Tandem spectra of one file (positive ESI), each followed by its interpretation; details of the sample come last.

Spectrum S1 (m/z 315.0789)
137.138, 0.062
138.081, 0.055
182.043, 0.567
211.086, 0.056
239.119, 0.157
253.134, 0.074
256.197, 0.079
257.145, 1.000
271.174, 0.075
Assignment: Composition C10H16N2NaO8+; not identified further. A better scan would help confirm this. Much of the strong signal is not assigned to this ion. tR 2.0 min.

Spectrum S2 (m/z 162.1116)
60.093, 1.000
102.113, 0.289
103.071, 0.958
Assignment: Tentative composition C7H16NO3+. A better scan would help confirm this. Much of the strong signal is not assigned to this ion. tR 2.0 min.

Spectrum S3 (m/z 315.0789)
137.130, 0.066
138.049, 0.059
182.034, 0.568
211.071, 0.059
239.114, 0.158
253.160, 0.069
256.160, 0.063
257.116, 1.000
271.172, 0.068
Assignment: Tentative composition C10H16N2NaO8+. A better scan would help confirm this. Much of the strong signal is not assigned to this ion. tR 2.0 min.

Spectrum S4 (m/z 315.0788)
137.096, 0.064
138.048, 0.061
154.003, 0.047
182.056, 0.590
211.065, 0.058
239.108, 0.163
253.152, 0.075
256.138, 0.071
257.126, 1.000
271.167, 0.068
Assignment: Composition C10H16N2NaO8+; not identified further. A better scan would help confirm this. Much of the strong signal is not assigned to this ion. tR 2.0 min.

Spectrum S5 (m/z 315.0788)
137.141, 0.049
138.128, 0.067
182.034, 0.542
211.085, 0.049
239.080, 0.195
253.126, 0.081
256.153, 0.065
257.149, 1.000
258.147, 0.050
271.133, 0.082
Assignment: Tentative composition C10H16N2NaO8+. A better scan would help confirm this. Much of the strong signal is not assigned to this ion. tR 2.0 min.

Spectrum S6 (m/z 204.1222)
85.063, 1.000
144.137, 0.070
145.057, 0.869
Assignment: Composition C9H18NO4+; not identified further. A better scan would help confirm this. (p = 0.95). tR 2.0 min.
Peak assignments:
  85.063 C5H9O+ loss of C4H9NO3

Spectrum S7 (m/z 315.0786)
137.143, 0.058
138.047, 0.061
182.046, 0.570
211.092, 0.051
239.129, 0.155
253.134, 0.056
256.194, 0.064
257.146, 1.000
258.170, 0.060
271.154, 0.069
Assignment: Composition C10H16N2NaO8+; not identified further. A better scan would help confirm this. Much of the strong signal is not assigned to this ion. tR 2.0 min.

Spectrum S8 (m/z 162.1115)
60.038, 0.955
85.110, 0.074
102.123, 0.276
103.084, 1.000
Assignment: Tentative composition C7H16NO3+. A better scan would help confirm this. Much of the strong signal is not assigned to this ion. tR 2.0 min.

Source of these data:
Instrument: LTQ Orbitrap Velos (Thermo Scientific)
Run type: pooled QC
Data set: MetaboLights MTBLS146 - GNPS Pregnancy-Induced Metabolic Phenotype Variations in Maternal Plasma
Keywords: Homo sapiens
